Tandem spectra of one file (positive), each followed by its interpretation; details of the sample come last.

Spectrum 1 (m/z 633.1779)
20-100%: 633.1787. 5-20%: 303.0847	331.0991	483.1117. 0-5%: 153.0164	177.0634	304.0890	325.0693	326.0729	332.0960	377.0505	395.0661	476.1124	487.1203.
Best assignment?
[M+Na]+ of C28H34O15; probably Neohesperidin, COc1ccc(C2CC(=O)c3c(O)cc(OC4OC(CO)C(O)C(O)C4OC4OC(C)C(O)C(O)C4O)cc3O2)cc1O or a near isomer. Estimated probability 0.86. RT 244 s.
Chance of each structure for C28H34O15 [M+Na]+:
- Neohesperidin, COc1ccc(C2CC(=O)c3c(O)cc(OC4OC(CO)C(O)C(O)C4OC4OC(C)C(O)C(O)C4O)cc3O2)cc1O, p=0.09
- Hesperidin, COc1ccc(C2CC(=O)c3c(O)cc(OC4OC(COC5OC(C)C(O)C(O)C5O)C(O)C(O)C4O)cc3O2)cc1O, p=0.06
- COc1cc(C2CC(=O)c3c(O)cc(OC4OC(CO)C(O)C(O)C4OC4OC(C)C(O)C(O)C4O)cc3O2)ccc1O, p=0.06
- COc1ccc(C=CC(=O)c2c(O)cc(OC3OC(CO)C(O)C(O)C3OC3OC(C)C(O)C(O)C3O)cc2O)cc1O, p=0.06
- Clematin, COc1cc(C2CC(=O)c3c(O)cc(OC4OC(COC5OC(C)C(O)C(O)C5O)C(O)C(O)C4O)cc3O2)ccc1O, p=0.04
- something else, p=0.69

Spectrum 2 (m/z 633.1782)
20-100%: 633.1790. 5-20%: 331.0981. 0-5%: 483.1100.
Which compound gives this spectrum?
[M+Na]+ of C28H34O15; probably Hesperidin, COc1ccc(C2CC(=O)c3c(O)cc(OC4OC(COC5OC(C)C(O)C(O)C5O)C(O)C(O)C4O)cc3O2)cc1O or a near isomer. Estimated probability 0.72. RT 245 s.
Chance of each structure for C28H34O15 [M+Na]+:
- Hesperidin, COc1ccc(C2CC(=O)c3c(O)cc(OC4OC(COC5OC(C)C(O)C(O)C5O)C(O)C(O)C4O)cc3O2)cc1O, p=0.18
- Clematin, COc1cc(C2CC(=O)c3c(O)cc(OC4OC(COC5OC(C)C(O)C(O)C5O)C(O)C(O)C4O)cc3O2)ccc1O, p=0.05
- Neohesperidin, COc1ccc(C2CC(=O)c3c(O)cc(OC4OC(CO)C(O)C(O)C4OC4OC(C)C(O)C(O)C4O)cc3O2)cc1O, p=0.03
- something else, p=0.74

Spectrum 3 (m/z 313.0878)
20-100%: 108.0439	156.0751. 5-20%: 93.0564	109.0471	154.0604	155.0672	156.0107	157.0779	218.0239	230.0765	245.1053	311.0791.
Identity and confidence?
[M+H]+ of C12H14N4O4S; best candidate, uncertain: Sulfadimethoxine, COc1cc(NS(=O)(=O)c2ccc(N)cc2)nc(OC)n1. Likely class: Benzene and substituted derivatives. What was isolated is the M+2 isotope of that ion. Estimated probability 0.65. RT 260 s.

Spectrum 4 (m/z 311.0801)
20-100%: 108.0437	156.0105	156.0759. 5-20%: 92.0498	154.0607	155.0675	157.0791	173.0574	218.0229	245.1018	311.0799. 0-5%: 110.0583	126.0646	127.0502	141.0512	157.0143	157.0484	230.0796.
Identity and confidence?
[M+H]+ of C12H14N4O4S, probably Sulfadimethoxine, COc1cc(NS(=O)(=O)c2ccc(N)cc2)nc(OC)n1. Estimated probability 0.79. RT 262 s.
Peak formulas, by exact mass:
- 311.0799 precursor
- 245.1018 C12H13N4O2+ (H2O2S lost)
- 218.0229 C6H8N3O4S+ (C6H7N lost)
- 156.0759 C6H10N3O2+
- 156.0105 C6H6NO2S+
- 154.0607 C6H8N3O2+
- 108.0437 C6H6NO+
- 92.0498 C6H6N+
Chance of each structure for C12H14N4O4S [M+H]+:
- Sulfadimethoxine, COc1cc(NS(=O)(=O)c2ccc(N)cc2)nc(OC)n1, p=0.79
- sulphamoprine, COc1cc(OC)nc(NS(=O)(=O)c2ccc(N)cc2)n1, p=0.09
- Sulfadoxine, COc1ncnc(NS(=O)(=O)c2ccc(N)cc2)c1OC, p=0.05
- something else, p=0.07

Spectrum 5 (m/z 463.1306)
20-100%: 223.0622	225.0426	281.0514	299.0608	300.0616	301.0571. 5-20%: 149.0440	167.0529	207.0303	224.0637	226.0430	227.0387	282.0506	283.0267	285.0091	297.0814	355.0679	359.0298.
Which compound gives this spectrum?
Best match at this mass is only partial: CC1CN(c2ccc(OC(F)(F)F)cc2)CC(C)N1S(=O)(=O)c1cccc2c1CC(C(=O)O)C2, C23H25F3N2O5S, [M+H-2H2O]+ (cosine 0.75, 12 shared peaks). RT 496 s.

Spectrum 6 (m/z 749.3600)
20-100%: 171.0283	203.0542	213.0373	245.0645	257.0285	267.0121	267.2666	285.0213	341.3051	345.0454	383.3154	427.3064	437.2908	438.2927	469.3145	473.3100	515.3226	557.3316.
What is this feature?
Formula candidates: C35H57O17+ (score 0.29, explains 100%). RT 529 s.

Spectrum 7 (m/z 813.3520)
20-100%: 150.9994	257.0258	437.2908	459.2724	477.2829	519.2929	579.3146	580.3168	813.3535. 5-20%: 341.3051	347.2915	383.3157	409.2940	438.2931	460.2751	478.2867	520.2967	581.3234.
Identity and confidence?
Tentatively CCCCCCCCCCCCCCCCCC(=O)OCC(COC(=O)C(OC(C)=O)C(OC(C)=O)C(=O)O)OC(=O)C(OC(C)=O)C(OC(C)=O)C(=O)O or a related isomer (C37H58O18, [M+Na]+). Estimated probability 0.56. RT 531 s.
Peak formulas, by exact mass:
- 813.3535 precursor
- 437.2908 C25H41O6+
- 383.3157 C23H43O4+
- 341.3051 C21H41O3+
- 150.9994 C5H4NaO4+
Chance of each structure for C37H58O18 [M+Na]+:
- CCCCCCCCCCCCCCCCCC(=O)OCC(COC(=O)C(OC(C)=O)C(OC(C)=O)C(=O)O)OC(=O)C(OC(C)=O)C(OC(C)=O)C(=O)O, p=0.56
- something else, p=0.44

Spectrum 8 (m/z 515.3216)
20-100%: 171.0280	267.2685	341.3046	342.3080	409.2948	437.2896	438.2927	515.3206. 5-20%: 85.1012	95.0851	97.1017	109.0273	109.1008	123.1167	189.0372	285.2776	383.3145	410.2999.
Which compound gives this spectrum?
Best ion formula, uncertain: C27H47O9+. Estimated probability 0.67. RT 531 s.
Peak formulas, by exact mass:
- 515.3206 precursor
- 437.2896 C25H41O6+ (C2H6O3 lost)
- 409.2948 C24H41O5+
- 383.3145 C23H43O4+
- 341.3046 C21H41O3+
- 285.2776 C18H37O2+
- 267.2685 C18H35O+
- 189.0372 C7H9O6+
- 171.0280 C7H7O5+
- 123.1167 C9H15+
- 109.1008 C8H13+
- 109.0273 C6H5O2+
- 97.1017 C7H13+
- 95.0851 C7H11+
- 85.1012 C6H13+

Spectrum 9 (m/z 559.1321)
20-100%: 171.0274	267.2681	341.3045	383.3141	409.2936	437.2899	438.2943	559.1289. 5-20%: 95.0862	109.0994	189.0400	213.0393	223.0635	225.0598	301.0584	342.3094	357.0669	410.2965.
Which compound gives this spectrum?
Likely siloxane background ion. A better scan would help confirm this. Estimated probability 0.93. RT 537 s.

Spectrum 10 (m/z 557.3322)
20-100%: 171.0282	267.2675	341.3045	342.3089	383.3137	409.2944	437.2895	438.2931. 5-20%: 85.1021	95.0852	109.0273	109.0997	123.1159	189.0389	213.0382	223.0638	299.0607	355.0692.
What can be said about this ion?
Ion C29H49O10+, likely [M+H]+ of C29H48O10; structure open. Estimated probability 0.84. RT 538 s.
Peak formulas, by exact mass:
- 437.2895 C25H41O6+
- 409.2944 C24H41O5+
- 383.3137 C23H43O4+
- 341.3045 C21H41O3+
- 267.2675 C18H35O+
- 213.0382 C9H9O6+
- 189.0389 C7H9O6+
- 171.0282 C7H7O5+
- 123.1159 C9H15+
- 109.0997 C8H13+
- 109.0273 C6H5O2+
- 95.0852 C7H11+
- 85.1021 C6H13+
Chance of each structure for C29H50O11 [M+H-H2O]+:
- CCCCCCCCCCCCCCCCCC(=O)OCC(O)COC(=O)C(OC(C)=O)C(OC(C)=O)C(=O)O, p=0.08
- CCCCCCCCCCCCCCCCCC(=O)OCC(CO)OC(=O)C(OC(C)=O)C(OC(C)=O)C(=O)O, p=0.04
- something else, p=0.88

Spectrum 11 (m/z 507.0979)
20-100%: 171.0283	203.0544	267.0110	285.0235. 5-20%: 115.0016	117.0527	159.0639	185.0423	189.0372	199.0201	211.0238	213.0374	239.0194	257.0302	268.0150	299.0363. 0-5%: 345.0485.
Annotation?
Ion C19H23O16+, likely [M+H]+ of C19H22O16; structure open. Estimated probability 0.82. RT 542 s.
Peak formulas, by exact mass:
- 299.0363 C12H11O9+
- 285.0235 C11H9O9+
- 267.0110 C11H7O8+
- 257.0302 C10H9O8+
- 239.0194 C10H7O7+
- 213.0374 C9H9O6+
- 211.0238 C9H7O6+
- 203.0544 C8H11O6+
- 189.0372 C7H9O6+
- 185.0423 C8H9O5+
- 171.0283 C7H7O5+
- 159.0639 C7H11O4+
- 117.0527 C5H9O3+
- 115.0016 C4H3O4+

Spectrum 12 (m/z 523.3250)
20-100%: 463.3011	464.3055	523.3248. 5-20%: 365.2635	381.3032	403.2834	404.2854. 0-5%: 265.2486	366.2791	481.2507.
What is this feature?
Tentatively 2,3-diacetyloxypropyl 12-acetyloxyoctadecanoate, CCCCCCC(CCCCCCCCCCC(=O)OCC(COC(C)=O)OC(C)=O)OC(C)=O or a related isomer (C27H48O8, [M+Na]+). Estimated probability 0.52. RT 552 s.
Peak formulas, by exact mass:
- 523.3248 precursor
- 463.3011 C25H44NaO6+ (C2H4O2 lost)
Chance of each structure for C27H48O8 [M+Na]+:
- 2,3-diacetyloxypropyl 12-acetyloxyoctadecanoate, CCCCCCC(CCCCCCCCCCC(=O)OCC(COC(C)=O)OC(C)=O)OC(C)=O, p=0.37
- 1,3-diacetyloxypropan-2-yl 12-acetyloxyoctadecanoate, CCCCCCC(CCCCCCCCCCC(=O)OC(COC(C)=O)COC(C)=O)OC(C)=O, p=0.07
- CCCCCCCC(CCCCCCCCCC(=O)OCC(COC(C)=O)OC(C)=O)OC(C)=O, p=0.06
- 2,3-diacetyloxypropyl 3-acetyloxyoctadecanoate, CCCCCCCCCCCCCCCC(CC(=O)OCC(COC(C)=O)OC(C)=O)OC(C)=O, p=0.03
- something else, p=0.47

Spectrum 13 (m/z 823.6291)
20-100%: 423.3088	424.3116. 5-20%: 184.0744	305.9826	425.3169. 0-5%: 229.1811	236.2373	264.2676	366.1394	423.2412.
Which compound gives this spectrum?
Best ion formula, uncertain: C46H88NaO10+. Estimated probability 0.81. RT 565 s.

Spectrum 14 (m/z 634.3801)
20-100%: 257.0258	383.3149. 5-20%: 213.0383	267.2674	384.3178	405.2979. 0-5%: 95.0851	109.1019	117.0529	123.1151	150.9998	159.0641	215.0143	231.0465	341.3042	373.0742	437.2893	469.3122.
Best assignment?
Ion C31H56NO12+, likely [M+NH4]+ of C31H52O12; structure open. Estimated probability 0.82. RT 566 s.
Peak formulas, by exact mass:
- 405.2979 C25H41O4+
- 383.3149 C23H43O4+
- 341.3042 C21H41O3+
- 267.2674 C18H35O+
- 257.0258 C10H9O8+
- 213.0383 C9H9O6+
- 95.0851 C7H11+
Chance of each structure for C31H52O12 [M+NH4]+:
- CCCCCCCCCCCCCCCCCC(=O)OCC(COC(=O)C(OC(C)=O)C(OC(C)=O)C(=O)O)OC(C)=O, p=0.45
- CCCCCCCCCCCCCCCCCC(=O)OCC(COC(C)=O)OC(=O)C(OC(C)=O)C(OC(C)=O)C(=O)O (in silico), p=0.03
- something else, p=0.52

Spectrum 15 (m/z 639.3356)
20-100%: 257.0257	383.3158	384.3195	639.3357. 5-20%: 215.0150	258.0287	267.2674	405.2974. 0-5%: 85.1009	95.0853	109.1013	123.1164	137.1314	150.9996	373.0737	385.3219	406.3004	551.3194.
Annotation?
Tentatively CCCCCCCCCCCCCCCCCC(=O)OCC(COC(=O)C(OC(C)=O)C(OC(C)=O)C(=O)O)OC(C)=O or a related isomer (C31H52O12, [M+Na]+). Estimated probability 0.63. RT 568 s.
Peak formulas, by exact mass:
- 639.3357 precursor
- 383.3158 C23H43O4+
- 267.2674 C18H35O+
Chance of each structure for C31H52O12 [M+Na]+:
- CCCCCCCCCCCCCCCCCC(=O)OCC(COC(=O)C(OC(C)=O)C(OC(C)=O)C(=O)O)OC(C)=O, p=0.63
- CCCCCCCCCCCCCCCCCC(=O)OCC(COC(C)=O)OC(=O)C(OC(C)=O)C(OC(C)=O)C(=O)O (in silico), p=0.03
- something else, p=0.34

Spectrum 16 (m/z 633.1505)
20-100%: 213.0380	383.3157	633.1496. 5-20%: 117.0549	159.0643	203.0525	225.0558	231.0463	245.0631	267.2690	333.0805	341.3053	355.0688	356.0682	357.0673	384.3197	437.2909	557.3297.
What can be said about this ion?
Likely siloxane background ion. A better scan would help confirm this. Estimated probability 0.93. RT 571 s.

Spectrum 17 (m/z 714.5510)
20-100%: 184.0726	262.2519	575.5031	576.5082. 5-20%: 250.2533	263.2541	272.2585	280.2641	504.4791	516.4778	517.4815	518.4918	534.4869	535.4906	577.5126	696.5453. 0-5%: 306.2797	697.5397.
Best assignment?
A weak lead: HexCer 34:2;O3, C40H75NO9, [M+H]+. Estimated probability 0.53. RT 597 s.
Peak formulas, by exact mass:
- 696.5453 C40H74NO8+ (H2O lost)
- 575.5031 C37H67O4+
- 534.4869 C34H64NO3+
- 518.4918 C34H64NO2+
- 517.4815 C31H65O5+
- 516.4778 C34H62NO2+
- 504.4791 C33H62NO2+
- 280.2641 C18H34NO+
- 272.2585 C16H34NO2+
- 262.2519 C18H32N+
- 250.2533 C17H32N+

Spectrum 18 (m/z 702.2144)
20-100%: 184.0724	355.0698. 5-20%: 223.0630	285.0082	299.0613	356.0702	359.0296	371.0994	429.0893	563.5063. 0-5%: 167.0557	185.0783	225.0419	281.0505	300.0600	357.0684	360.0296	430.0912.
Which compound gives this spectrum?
Likely siloxane background ion. Estimated probability 0.95. RT 600 s.

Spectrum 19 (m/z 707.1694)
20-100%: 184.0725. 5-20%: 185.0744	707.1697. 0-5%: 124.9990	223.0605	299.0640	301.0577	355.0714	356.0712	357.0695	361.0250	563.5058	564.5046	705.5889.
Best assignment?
Likely siloxane background ion. A better scan would help confirm this. Estimated probability 0.93. RT 602 s.

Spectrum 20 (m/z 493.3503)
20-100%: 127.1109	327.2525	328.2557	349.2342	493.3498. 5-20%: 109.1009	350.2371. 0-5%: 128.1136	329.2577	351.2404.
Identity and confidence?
Best ion formula, uncertain: C27H50NaO6+. RT 615 s.
Peak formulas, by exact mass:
- 493.3498 precursor
- 349.2342 C19H34NaO4+
- 127.1109 C8H15O+
- 109.1009 C8H13+

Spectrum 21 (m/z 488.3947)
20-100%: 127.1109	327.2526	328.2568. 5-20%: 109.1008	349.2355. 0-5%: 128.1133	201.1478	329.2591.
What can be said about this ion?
Best ion formula, uncertain: C27H54NO6+. RT 618 s.
Peak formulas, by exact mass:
- 327.2526 C19H35O4+
- 127.1109 C8H15O+
- 109.1008 C8H13+

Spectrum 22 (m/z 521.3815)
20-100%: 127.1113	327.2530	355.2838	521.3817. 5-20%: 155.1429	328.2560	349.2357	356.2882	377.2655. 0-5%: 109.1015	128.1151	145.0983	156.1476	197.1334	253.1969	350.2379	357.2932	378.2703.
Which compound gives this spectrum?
Best ion formula, uncertain: C29H54NaO6+. RT 641 s.
Peak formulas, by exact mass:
- 521.3817 precursor
- 377.2655 C21H38NaO4+
- 349.2357 C19H34NaO4+
- 327.2530 C19H35O4+
- 155.1429 C10H19O+
- 127.1113 C8H15O+
- 109.1015 C8H13+

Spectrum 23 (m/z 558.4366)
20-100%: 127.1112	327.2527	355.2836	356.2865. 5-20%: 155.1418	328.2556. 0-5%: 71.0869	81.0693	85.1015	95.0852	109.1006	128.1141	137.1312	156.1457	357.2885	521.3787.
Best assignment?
Ion C31H60NO7+, likely [M+NH4]+ of C31H56O7; structure open. Likely class: Glycerolipids. Estimated probability 0.97. RT 645 s.
Peak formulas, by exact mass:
- 355.2836 C21H39O4+
- 327.2527 C19H35O4+
- 155.1418 C10H19O+
- 127.1112 C8H15O+
- 109.1006 C8H13+

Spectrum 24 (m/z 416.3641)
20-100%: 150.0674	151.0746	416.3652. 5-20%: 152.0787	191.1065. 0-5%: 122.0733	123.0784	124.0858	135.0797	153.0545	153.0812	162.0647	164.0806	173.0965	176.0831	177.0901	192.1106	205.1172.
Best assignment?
Formula candidates: C26H46N3O+ (score 0.26, explains 65%). RT 650 s.

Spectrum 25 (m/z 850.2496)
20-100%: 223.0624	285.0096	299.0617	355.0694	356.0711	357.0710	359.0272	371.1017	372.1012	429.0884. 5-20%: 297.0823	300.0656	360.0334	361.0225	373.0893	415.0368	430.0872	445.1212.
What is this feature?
Likely siloxane background ion. Estimated probability 0.95. RT 657 s.

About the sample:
Source given for the study: food metagenome
Instrument: maXis
Preparation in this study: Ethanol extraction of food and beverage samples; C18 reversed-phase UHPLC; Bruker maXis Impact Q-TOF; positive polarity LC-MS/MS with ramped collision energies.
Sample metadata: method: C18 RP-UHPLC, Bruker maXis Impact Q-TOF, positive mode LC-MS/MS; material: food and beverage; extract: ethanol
Dataset: Global Foodomics dataset 3500
